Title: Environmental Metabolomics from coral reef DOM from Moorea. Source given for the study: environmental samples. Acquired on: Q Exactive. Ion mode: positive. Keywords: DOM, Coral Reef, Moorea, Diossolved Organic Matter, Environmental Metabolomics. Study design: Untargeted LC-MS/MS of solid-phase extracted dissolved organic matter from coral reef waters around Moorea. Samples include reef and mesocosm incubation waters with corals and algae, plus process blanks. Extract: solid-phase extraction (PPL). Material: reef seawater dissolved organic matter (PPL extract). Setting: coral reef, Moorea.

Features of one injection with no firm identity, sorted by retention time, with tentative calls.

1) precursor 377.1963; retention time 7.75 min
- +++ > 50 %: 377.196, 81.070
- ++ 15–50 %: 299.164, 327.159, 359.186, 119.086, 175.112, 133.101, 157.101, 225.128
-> Ion formula C21H29O6+; adduct and structure open. A better scan would help confirm this. Estimated probability 0.98.
Peak assignments: 81.070 C6H9+; 119.086 C9H11+; 133.101 C10H13+; 157.101 C12H13+; 175.112 C12H15O+; 225.128 C16H17O+; 299.164 C19H23O3+; 327.159 C20H23O4+; 359.186 C21H27O5+; 377.196 precursor

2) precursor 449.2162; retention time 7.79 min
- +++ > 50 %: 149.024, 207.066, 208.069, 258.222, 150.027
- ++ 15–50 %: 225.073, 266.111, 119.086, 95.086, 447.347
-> Low-mass fragments fit 119.086 C9H11+, 95.086 C7H11+. No confident formula. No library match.

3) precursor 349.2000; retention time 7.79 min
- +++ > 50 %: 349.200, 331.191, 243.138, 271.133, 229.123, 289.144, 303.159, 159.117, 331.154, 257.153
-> C20H29O5+; most likely C20H28O5 as [M+H]+. No structure assigned. Estimated probability 0.83.
Peak assignments: 159.117 C12H15+; 229.123 C15H17O2+; 243.138 C16H19O2+; 257.153 C17H21O2+; 271.133 C17H19O3+; 289.144 C17H21O4+; 303.159 C18H23O4+; 331.191 C20H27O4+; 349.200 precursor

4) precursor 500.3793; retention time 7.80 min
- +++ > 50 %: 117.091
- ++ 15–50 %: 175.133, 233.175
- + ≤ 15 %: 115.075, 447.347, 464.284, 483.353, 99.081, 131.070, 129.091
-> Likely PPG (8), CC(O)COC(C)COC(C)COC(C)COC(C)COC(C)COC(C)COC(C)CO (C24H50O9, [M+NH4]+). Estimated probability 0.76.
Peak assignments: 99.081 C6H11O+; 115.075 C6H11O2+; 117.091 C6H13O2+; 131.070 C6H11O3+; 175.133 C9H19O3+; 233.175 C12H25O4+; 483.353 C24H51O9+
Ranked candidates for C24H50O9 [M+NH4]+: PPG (8), CC(O)COC(C)COC(C)COC(C)COC(C)COC(C)COC(C)COC(C)CO: 0.76; OCCCOCCCOCCCOCCCOCCCOCCCOCCCOCCCO: 0.05; CC(O)COC(C)COC(C)COC(C)COCC(C)OCC(C)OCC(C)OCC(C)O: 0.04; something else: 0.15

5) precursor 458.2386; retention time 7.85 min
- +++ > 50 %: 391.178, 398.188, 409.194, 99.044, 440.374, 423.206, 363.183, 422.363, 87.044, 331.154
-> Best ion formula, uncertain: C22H36NO9+.

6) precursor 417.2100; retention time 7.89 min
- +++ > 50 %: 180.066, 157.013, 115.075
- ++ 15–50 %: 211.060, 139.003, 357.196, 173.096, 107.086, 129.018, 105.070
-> Ion formula C20H33O9+; adduct and structure open. Estimated probability 0.98.
Peak assignments: 105.070 C8H9+; 107.086 C8H11+; 115.075 C6H11O2+; 129.018 C5H5O4+; 157.013 C6H5O5+; 173.096 C12H13O+; 211.060 C10H11O5+

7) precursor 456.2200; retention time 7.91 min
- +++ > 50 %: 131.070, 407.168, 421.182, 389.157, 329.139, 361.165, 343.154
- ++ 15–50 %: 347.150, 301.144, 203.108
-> Neutral losses: H2O + NH3 to 421.182. Low-mass fragments fit 131.070 C6H11O3+. No confident formula. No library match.

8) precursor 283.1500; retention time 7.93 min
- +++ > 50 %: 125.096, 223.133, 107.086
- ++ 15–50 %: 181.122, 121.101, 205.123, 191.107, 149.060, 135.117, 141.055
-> Low-mass fragments fit 125.096 C8H13O+, 121.101 C9H13+, 107.086 C8H11+. No confident formula. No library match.

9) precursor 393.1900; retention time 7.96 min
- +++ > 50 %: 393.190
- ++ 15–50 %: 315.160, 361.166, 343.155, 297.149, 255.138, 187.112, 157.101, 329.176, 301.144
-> C21H29O7+; most likely C21H28O7 as [M+H]+. No structure assigned. Estimated probability 0.87.
Peak assignments: 157.101 C12H13+; 187.112 C13H15O+; 255.138 C17H19O2+; 297.149 C19H21O3+; 301.144 C18H21O4+; 315.160 C19H23O4+; 329.176 C20H25O4+; 343.155 C20H23O5+; 361.166 C20H25O6+; 393.190 precursor

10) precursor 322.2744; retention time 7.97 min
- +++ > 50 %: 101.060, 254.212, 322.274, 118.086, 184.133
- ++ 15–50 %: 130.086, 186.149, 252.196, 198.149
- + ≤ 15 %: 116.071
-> C20H36NO2+; most likely C20H35NO2 as [M+H]+. No structure assigned. Estimated probability 0.89.
Peak assignments: 101.060 C5H9O2+; 116.071 C5H10NO2+; 118.086 C5H12NO2+; 130.086 C6H12NO2+; 184.133 C10H18NO2+; 186.149 C10H20NO2+; 198.149 C11H20NO2+; 252.196 C15H26NO2+; 254.212 C15H28NO2+; 322.274 precursor

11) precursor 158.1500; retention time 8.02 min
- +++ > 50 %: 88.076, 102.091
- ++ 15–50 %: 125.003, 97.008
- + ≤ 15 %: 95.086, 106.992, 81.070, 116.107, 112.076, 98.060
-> No confident formula. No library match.

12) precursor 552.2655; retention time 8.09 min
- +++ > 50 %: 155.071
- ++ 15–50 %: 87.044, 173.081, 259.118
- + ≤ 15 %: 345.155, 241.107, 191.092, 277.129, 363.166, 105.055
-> Likely CC(O)CC(=O)OC(C)CC(=O)OC(C)CC(=O)OC(C)CC(=O)OC(C)CC(=O)OC(C)CC(=O)O (C24H38O13, [M+NH4]+). Estimated probability 0.76.
Peak assignments: 87.044 C4H7O2+; 105.055 C4H9O3+; 155.071 C8H11O3+; 173.081 C8H13O4+; 191.092 C8H15O5+; 241.107 C12H17O5+; 259.118 C12H19O6+; 277.129 C12H21O7+; 345.155 C16H25O8+; 363.166 C16H27O9+
Ranked candidates for C24H38O13 [M+NH4]+: CC(O)CC(=O)OC(C)CC(=O)OC(C)CC(=O)OC(C)CC(=O)OC(C)CC(=O)OC(C)CC(=O)O: 0.76; something else: 0.24

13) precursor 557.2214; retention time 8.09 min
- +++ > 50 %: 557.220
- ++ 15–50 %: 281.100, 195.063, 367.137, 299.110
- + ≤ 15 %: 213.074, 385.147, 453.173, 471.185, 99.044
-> Likely CC(O)CC(=O)OC(C)CC(=O)OC(C)CC(=O)OC(C)CC(=O)OC(C)CC(=O)OC(C)CC(=O)O (C24H38O13, [M+Na]+). Estimated probability 0.78.
Peak assignments: 99.044 C5H7O2+; 195.063 C8H12NaO4+; 213.074 C8H14NaO5+; 281.100 C12H18NaO6+; 299.110 C12H20NaO7+; 367.137 C16H24NaO8+; 385.147 C16H26NaO9+; 453.173 C20H30NaO10+; 557.220 precursor
Ranked candidates for C24H38O13 [M+Na]+: CC(O)CC(=O)OC(C)CC(=O)OC(C)CC(=O)OC(C)CC(=O)OC(C)CC(=O)OC(C)CC(=O)O: 0.78; something else: 0.22

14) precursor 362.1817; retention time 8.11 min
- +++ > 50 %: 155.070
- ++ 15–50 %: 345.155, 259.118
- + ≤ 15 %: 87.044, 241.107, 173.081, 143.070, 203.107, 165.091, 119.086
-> Tentatively CC1CC(=O)OC(C)CC(=O)OC(C)CC(=O)OC(C)CC(=O)O1 (C16H24O8, [M+NH4]+). Estimated probability 0.60.
Peak assignments: 87.044 C4H7O2+; 155.070 C8H11O3+; 173.081 C8H13O4+; 241.107 C12H17O5+; 259.118 C12H19O6+; 345.155 C16H25O8+
Ranked candidates for C16H24O8 [M+NH4]+: CC1CC(=O)OC(C)CC(=O)OC(C)CC(=O)OC(C)CC(=O)O1: 0.60; something else: 0.40

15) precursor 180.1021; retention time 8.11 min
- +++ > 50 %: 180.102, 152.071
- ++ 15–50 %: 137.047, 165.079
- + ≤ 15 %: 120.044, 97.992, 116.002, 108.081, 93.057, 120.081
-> Tentatively ethyl 4-(methylamino)benzoate, CCOC(=O)c1ccc(NC)cc1 (C10H13NO2, [M+H]+). Estimated probability 0.54.
Peak assignments: 120.044 C7H6NO+; 137.047 C7H7NO2+•; 152.071 C8H10NO2+; 165.079 C9H11NO2+•; 180.102 precursor
Ranked candidates for C10H13NO2 [M+H]+: ethyl 4-(methylamino)benzoate, CCOC(=O)c1ccc(NC)cc1: 0.54; something else: 0.46

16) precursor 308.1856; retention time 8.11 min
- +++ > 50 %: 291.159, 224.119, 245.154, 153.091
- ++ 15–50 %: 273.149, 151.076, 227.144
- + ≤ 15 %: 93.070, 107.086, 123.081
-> Best ion formula, uncertain: C17H26NO4+. Another ion of the same compound would help confirm this. Estimated probability 0.58.
Peak assignments: 93.070 C7H9+; 107.086 C8H11+; 123.081 C8H11O+; 151.076 C9H11O2+; 153.091 C9H13O2+; 227.144 C16H19O+; 245.154 C16H21O2+; 273.149 C17H21O3+; 291.159 C17H23O4+

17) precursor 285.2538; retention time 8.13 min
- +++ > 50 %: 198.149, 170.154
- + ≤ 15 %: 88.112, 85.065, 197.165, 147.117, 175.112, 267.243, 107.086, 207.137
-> Tentatively N,N'-dipentylhexanediamide, CCCCCNC(=O)CCCCC(=O)NCCCCC (C16H32N2O2, [M+H]+). Estimated probability 0.57.
Peak assignments: 85.065 C5H9O+; 88.112 C5H14N+; 170.154 C10H20NO+; 197.165 C11H21N2O+; 198.149 C11H20NO2+
Ranked candidates for C16H32N2O2 [M+H]+: N,N'-dipentylhexanediamide, CCCCCNC(=O)CCCCC(=O)NCCCCC: 0.57; N,N'-bis(3-methylbutyl)hexanediamide, CC(C)CCNC(=O)CCCCC(=O)NCCC(C)C: 0.06; something else: 0.37

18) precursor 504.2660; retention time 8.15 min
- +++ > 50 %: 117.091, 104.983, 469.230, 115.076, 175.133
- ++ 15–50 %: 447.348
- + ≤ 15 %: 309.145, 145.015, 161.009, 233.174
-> Best ion formula, uncertain: C21H46NO8S2+. Estimated probability 0.89.
Peak assignments: 115.076 C6H11O2+; 117.091 C6H13O2+; 145.015 C6H9S2+; 175.133 C9H19O3+; 469.230 C21H41O7S2+

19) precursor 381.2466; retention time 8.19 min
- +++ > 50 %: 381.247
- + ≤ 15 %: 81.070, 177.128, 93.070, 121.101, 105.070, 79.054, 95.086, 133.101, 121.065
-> Low-mass fragments fit 133.101 C10H13+, 121.101 C9H13+, 121.065 C8H9O+, 105.070 C8H9+, 95.086 C7H11+, 93.070 C7H9+, 81.070 C6H9+, 79.054 C6H7+. Ranked ion formulas (unconfirmed): C22H37O3S+ (score 0.49, explains 100%). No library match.

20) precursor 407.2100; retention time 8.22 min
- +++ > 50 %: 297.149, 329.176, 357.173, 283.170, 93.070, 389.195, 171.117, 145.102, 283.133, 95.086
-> Reads as calcium adduct ion (CaC16H36N4O3Cl+). Estimated probability 0.53.

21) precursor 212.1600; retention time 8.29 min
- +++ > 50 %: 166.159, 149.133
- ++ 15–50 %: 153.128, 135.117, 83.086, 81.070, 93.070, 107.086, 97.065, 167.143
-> No confident formula. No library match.

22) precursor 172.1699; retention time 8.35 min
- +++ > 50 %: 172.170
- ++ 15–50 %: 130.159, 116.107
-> C10H22NO+; most likely C10H21NO as [M+H]+. No structure assigned. Estimated probability 0.99.
Peak assignments: 116.107 C6H14NO+; 130.159 C8H20N+; 172.170 precursor
Ranked candidates for C10H21NO [M+H]+: N,N-Dibutylacetamide, CCCCN(CCCC)C(C)=O: 0.39; something else: 0.61

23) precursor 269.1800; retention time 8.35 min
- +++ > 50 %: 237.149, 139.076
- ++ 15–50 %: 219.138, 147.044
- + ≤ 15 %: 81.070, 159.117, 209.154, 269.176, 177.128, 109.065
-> Low-mass fragments fit 81.070 C6H9+. No confident formula. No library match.

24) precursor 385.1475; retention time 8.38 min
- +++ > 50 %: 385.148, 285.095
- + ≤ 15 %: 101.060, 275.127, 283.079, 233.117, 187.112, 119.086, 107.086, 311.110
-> C16H26NaO9+; most likely C16H26O9 as [M+Na]+. No structure assigned. A better scan would help confirm this. Estimated probability 0.83.
Peak assignments: 101.060 C5H9O2+; 107.086 C8H11+; 119.086 C9H11+; 187.112 C13H15O+; 233.117 C14H17O3+; 275.127 C14H20NaO4+; 283.079 C11H16NaO7+; 285.095 C11H18NaO7+; 311.110 C13H20NaO7+; 385.148 precursor

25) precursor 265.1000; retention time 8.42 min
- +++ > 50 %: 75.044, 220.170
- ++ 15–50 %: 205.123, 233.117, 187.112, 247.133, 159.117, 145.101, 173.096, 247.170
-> Low-mass fragments fit 159.117 C12H15+, 145.101 C11H13+, 75.044 C3H7O2+. No confident formula. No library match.

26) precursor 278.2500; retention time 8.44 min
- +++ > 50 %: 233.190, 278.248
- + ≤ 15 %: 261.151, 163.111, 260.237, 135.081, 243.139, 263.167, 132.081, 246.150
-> Best ion formula, uncertain: C18H32NO+. Estimated probability 0.77.
Peak assignments: 163.111 C11H15O+; 233.190 C16H25O+; 278.248 precursor

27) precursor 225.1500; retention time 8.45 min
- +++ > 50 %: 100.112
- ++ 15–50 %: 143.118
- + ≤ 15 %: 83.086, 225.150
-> Ion formula C13H21O3+; adduct and structure open. A better scan would help confirm this.

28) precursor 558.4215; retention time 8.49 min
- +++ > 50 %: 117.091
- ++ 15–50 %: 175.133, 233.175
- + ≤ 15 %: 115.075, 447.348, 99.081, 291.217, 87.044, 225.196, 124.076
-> Tentatively PPG (9), CC(O)COC(C)COC(C)COC(C)COC(C)COC(C)COC(C)COC(C)COC(C)CO (C27H56O10, [M+NH4]+). Estimated probability 0.66.
Peak assignments: 87.044 C4H7O2+; 99.081 C6H11O+; 115.075 C6H11O2+; 117.091 C6H13O2+; 175.133 C9H19O3+; 233.175 C12H25O4+; 291.217 C15H31O5+
Ranked candidates for C27H56O10 [M+NH4]+: PPG (9), CC(O)COC(C)COC(C)COC(C)COC(C)COC(C)COC(C)COC(C)COC(C)CO: 0.66; something else: 0.34

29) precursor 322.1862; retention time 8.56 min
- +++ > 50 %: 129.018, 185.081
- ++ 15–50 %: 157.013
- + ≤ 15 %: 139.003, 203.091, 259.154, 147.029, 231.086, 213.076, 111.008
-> Tentatively 1,3-Dibutyl citrate, CCCCOC(=O)CC(O)(CC(=O)OCCCC)C(=O)O or a related isomer (C14H24O7, [M+NH4]+). Likely class: Carboxylic acids and derivatives. Estimated probability 0.51.
Peak assignments: 129.018 C5H5O4+; 147.029 C5H7O5+; 157.013 C6H5O5+; 203.091 C9H15O5+; 259.154 C13H23O5+
Ranked candidates for C14H24O7 [M+NH4]+: 1,3-Dibutyl citrate, CCCCOC(=O)CC(O)(CC(=O)OCCCC)C(=O)O: 0.28; 5-butoxy-3-butoxycarbonyl-3-hydroxy-5-oxopentanoic acid, CCCCOC(=O)CC(O)(CC(=O)O)C(=O)OCCCC: 0.09; something else: 0.63

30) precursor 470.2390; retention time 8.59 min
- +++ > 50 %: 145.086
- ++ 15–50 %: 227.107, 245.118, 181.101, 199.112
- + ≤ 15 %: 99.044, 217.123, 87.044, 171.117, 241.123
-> C23H36NO9+; most likely C23H32O9 as [M+NH4]+. No structure assigned. Estimated probability 0.90.
Peak assignments: 87.044 C4H7O2+; 99.044 C5H7O2+; 145.086 C7H13O3+; 171.117 C13H15+; 181.101 C14H13+; 199.112 C14H15O+; 217.123 C14H17O2+; 227.107 C15H15O2+; 241.123 C16H17O2+; 245.118 C15H17O3+

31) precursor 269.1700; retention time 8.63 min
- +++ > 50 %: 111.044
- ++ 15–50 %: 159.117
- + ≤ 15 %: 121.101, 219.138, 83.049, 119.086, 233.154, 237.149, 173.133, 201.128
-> Low-mass fragments fit 121.101 C9H13+, 119.086 C9H11+, 83.049 C5H7O+. No confident formula. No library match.

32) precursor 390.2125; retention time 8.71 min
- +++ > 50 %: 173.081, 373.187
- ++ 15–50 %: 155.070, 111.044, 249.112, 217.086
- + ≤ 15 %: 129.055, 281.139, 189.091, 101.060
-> C18H32NO8+; most likely C18H28O8 as [M+NH4]+. No structure assigned. A better scan would help confirm this. Estimated probability 0.90.
Peak assignments: 101.060 C5H9O2+; 111.044 C6H7O2+; 129.055 C6H9O3+; 155.070 C8H11O3+; 173.081 C8H13O4+; 189.091 C12H13O2+; 281.139 C15H21O5+; 373.187 C18H29O8+

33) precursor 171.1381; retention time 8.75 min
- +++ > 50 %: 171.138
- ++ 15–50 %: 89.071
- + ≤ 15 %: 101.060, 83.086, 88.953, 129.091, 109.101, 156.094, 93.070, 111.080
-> C10H19O2+; most likely C10H18O2 as [M+H]+. No structure assigned.

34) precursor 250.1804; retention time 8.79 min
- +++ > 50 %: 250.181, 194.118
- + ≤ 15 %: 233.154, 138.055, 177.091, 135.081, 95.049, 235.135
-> Tentatively 3,5-ditert-butyl-4-hydroxybenzamide, CC(C)(C)c1cc(C(N)=O)cc(C(C)(C)C)c1O (C15H23NO2, [M+H]+). Estimated probability 0.60.
Peak assignments: 138.055 C7H8NO2+; 177.091 C11H13O2+; 194.118 C11H16NO2+; 233.154 C15H21O2+; 250.181 precursor
Ranked candidates for C15H23NO2 [M+H]+: 3,5-ditert-butyl-4-hydroxybenzamide, CC(C)(C)c1cc(C(N)=O)cc(C(C)(C)C)c1O: 0.60; 2,3-ditert-butyl-4-hydroxybenzamide, CC(C)(C)c1c(O)ccc(C(N)=O)c1C(C)(C)C: 0.04; something else: 0.36
